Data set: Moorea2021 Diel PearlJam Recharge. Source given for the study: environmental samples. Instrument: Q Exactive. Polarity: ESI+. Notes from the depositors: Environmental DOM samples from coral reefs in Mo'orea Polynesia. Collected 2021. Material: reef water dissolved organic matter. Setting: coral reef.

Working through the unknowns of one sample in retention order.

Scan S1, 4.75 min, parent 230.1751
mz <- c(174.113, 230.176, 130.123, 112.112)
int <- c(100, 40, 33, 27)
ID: Likely Icaridin, CCC(C)OC(=O)N1CCCCC1CCO (C12H23NO3, [M+H]+).
Chance of each structure for C12H23NO3 [M+H]+: Icaridin, CCC(C)OC(=O)N1CCCCC1CCO (81%); something else (19%)
Fragment ions: 112.112: C7H14N+; 130.123: C7H16NO+ from *N1CCCCC1CCO; 174.113: C8H16NO3+ from *OC(=O)N1CCCCC1CCO; 230.176: C12H24NO3+ (precursor)

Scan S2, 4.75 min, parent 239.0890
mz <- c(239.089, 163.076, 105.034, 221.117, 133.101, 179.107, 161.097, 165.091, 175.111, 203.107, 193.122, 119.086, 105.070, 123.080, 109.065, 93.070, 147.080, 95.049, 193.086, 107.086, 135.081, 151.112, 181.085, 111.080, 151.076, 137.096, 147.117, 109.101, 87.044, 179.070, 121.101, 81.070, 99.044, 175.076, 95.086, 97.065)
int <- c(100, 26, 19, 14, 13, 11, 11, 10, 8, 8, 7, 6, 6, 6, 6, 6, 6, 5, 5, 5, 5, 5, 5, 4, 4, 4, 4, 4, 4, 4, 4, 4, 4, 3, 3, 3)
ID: Tentative composition C10H16NaO5+. This ion alone may not settle the call.
Fragment ions: 81.070: C6H9+; 87.044: C4H7O2+; 93.070: C7H9+; 95.049: C6H7O+; 95.086: C7H11+; 97.065: C6H9O+; 99.044: C5H7O2+; 105.034: C7H5O+; 105.070: C8H9+; 107.086: C8H11+; 109.065: C7H9O+; 109.101: C8H13+; 111.080: C7H11O+; 119.086: C9H11+; 121.101: C9H13+; 123.080: C8H11O+; 135.081: C9H11O+; 137.096: C9H13O+; 147.080: C10H11O+ loss of H5NaO4; 151.076: C9H11O2+ loss of CH5NaO3; 163.076: C10H11O2+ loss of H5NaO3; 165.091: C10H13O2+ loss of H3NaO3; 179.070: C10H11O3+ loss of H5NaO2; 181.085: C10H13O3+ loss of H3NaO2; 239.089: C10H16NaO5+ (precursor)

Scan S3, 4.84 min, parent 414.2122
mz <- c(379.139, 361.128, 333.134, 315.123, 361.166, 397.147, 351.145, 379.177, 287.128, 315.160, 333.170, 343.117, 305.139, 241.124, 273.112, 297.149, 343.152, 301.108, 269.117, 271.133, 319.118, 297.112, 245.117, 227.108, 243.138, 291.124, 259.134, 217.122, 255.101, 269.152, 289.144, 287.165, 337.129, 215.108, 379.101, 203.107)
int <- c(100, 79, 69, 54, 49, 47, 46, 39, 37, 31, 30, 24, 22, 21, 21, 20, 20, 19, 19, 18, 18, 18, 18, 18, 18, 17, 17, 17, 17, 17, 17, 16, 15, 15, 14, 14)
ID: Likely formula C20H28O8 ([M+NH4]+, ion C20H32NO8+).
Fragment ions: 203.107: C13H15O2+; 215.108: C14H15O2+; 217.122: C14H17O2+; 269.117: C17H17O3+; 271.133: C17H19O3+; 287.128: C17H19O4+; 287.165: C18H23O3+; 289.144: C17H21O4+; 297.112: C18H17O4+; 297.149: C19H21O3+; 301.108: C17H17O5+; 305.139: C17H21O5+; 315.123: C18H19O5+ loss of C2H13NO3; 315.160: C19H23O4+ loss of CH9NO4; 319.118: C17H19O6+ loss of C3H13NO2; 333.134: C18H21O6+ loss of C2H11NO2; 333.170: C19H25O5+ loss of CH7NO3; 337.129: C17H21O7+ loss of C3H11NO; 351.145: C18H23O7+ loss of C2H9NO; 361.166: C20H25O6+ loss of 2 H2O + NH3
